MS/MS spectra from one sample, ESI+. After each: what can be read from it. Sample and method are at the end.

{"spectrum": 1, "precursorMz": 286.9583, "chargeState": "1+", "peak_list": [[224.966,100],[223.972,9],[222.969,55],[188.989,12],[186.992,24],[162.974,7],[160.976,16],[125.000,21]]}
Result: Ion formula probably C6H13Cl3O4P+. The selected precursor is its M+2 isotope peak. Estimated probability 0.82. Retention 2392 s.

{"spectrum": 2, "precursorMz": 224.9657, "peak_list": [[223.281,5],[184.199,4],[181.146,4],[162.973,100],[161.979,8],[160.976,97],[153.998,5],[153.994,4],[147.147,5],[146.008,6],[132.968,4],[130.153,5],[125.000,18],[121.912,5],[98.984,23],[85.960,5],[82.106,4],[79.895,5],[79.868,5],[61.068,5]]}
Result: Likely inorganic or metal-containing ion. Estimated probability 0.80. Retention 2419 s.

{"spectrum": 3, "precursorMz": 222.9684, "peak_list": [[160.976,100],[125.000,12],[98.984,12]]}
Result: Ion formula probably C4H10Cl2O4P+. Likely class: Organic phosphoric acids and derivatives. May be an in-source fragment. Estimated probability 0.71. Retention 2433 s.

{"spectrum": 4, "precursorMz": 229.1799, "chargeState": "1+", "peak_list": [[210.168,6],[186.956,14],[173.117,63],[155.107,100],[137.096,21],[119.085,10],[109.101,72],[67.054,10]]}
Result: Ion C13H25O3+, likely [M+H]+ of C13H24O3; structure open. Estimated probability 0.71. Retention 2439 s.
Peak assignments: 67.054 C5H7+; 109.101 C8H13+; 119.085 C9H11+; 155.107 C9H15O2+ loss of C4H10O; 173.117 C9H17O3+ loss of C4H8

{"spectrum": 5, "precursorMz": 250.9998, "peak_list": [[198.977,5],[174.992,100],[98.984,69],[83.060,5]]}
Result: Tentatively Bis-(1-chloro-2-propyl) phosphate, CC(CCl)OP(=O)(O)OC(C)CCl (C6H13Cl2O4P, [M+H]+). A better scan would help confirm this. Estimated probability 0.58. Retention 2451 s.
Chance of each structure for C6H13Cl2O4P [M+H]+: Bis-(1-chloro-2-propyl) phosphate, CC(CCl)OP(=O)(O)OC(C)CCl 0.58; not listed 0.42

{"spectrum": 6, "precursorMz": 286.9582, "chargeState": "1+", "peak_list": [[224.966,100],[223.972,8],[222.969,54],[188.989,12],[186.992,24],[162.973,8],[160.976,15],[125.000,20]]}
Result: Ion formula probably C6H13Cl3O4P+. The selected precursor is its M+2 isotope peak. Retention 2460 s.

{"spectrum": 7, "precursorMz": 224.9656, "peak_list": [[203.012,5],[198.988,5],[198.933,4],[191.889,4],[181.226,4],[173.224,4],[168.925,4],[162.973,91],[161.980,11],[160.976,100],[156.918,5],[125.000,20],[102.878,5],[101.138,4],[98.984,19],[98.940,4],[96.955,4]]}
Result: Likely inorganic or metal-containing ion. Estimated probability 0.80. Retention 2461 s.

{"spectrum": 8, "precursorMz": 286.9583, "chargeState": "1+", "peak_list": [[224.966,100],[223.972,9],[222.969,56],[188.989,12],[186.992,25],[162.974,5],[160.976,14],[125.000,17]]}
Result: Ion formula probably C6H13Cl3O4P+. The selected precursor is its M+2 isotope peak. Estimated probability 0.80. Retention 2481 s.

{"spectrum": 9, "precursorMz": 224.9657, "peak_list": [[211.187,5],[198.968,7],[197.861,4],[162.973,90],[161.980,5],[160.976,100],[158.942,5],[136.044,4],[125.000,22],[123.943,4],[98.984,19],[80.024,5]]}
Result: Likely inorganic or metal-containing ion. Estimated probability 0.80. Retention 2499 s.

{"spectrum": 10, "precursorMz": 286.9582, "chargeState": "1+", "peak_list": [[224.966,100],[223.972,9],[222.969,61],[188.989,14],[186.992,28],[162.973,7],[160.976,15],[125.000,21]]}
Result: Ion formula C6H13Cl3O4P+; adduct and structure open. The selected precursor is its M+2 isotope peak. Estimated probability 0.90. Retention 2529 s.

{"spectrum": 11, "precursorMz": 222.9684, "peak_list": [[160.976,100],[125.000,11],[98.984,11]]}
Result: Ion formula probably C4H10Cl2O4P+. Likely class: Organic phosphoric acids and derivatives. May be an in-source fragment. Estimated probability 0.71. Retention 2533 s.

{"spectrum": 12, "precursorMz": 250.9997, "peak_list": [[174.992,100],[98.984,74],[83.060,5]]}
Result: Tentatively Bis-(1-chloro-2-propyl) phosphate, CC(CCl)OP(=O)(O)OC(C)CCl (C6H13Cl2O4P, [M+H]+). Likely class: Organic phosphoric acids and derivatives. A better scan would help confirm this. Estimated probability 0.64. Retention 2546 s.
Chance of each structure for C6H13Cl2O4P [M+H]+: Bis-(1-chloro-2-propyl) phosphate, CC(CCl)OP(=O)(O)OC(C)CCl 0.64; not listed 0.36

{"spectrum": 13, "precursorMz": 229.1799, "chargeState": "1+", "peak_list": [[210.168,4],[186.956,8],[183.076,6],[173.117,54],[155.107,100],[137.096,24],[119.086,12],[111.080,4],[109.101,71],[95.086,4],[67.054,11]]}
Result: Ion C13H25O3+, likely [M+H]+ of C13H24O3; structure open. Estimated probability 0.72. Retention 2553 s.
Peak assignments: 67.054 C5H7+; 95.086 C7H11+; 109.101 C8H13+; 111.080 C7H11O+; 119.086 C9H11+; 155.107 C9H15O2+ loss of C4H10O; 173.117 C9H17O3+ loss of C4H8

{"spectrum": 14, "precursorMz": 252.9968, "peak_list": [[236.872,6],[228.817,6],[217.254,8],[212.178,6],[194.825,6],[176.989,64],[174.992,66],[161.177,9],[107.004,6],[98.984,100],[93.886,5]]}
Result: Tentatively Bis-(1-chloro-2-propyl) phosphate, CC(CCl)OP(=O)(O)OC(C)CCl (C6H13Cl2O4P, [M+H]+). The selected precursor is its M+2 isotope peak. Estimated probability 0.51. Retention 2556 s.

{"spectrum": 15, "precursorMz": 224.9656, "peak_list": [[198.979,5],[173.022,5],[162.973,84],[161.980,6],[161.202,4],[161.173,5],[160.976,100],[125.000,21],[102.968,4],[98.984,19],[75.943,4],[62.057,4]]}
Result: Likely inorganic or metal-containing ion. Estimated probability 0.80. Retention 2560 s.

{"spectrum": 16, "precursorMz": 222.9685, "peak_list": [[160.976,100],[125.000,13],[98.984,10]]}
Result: Ion formula probably C4H10Cl2O4P+. Likely class: Organic phosphoric acids and derivatives. May be an in-source fragment. Estimated probability 0.71. Retention 2565 s.

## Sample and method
Species: Saccharina latissima
Mass spectrometer: LTQ Orbitrap
This injection: material: seaweed tissue extract; extract: ethyl acetate
Data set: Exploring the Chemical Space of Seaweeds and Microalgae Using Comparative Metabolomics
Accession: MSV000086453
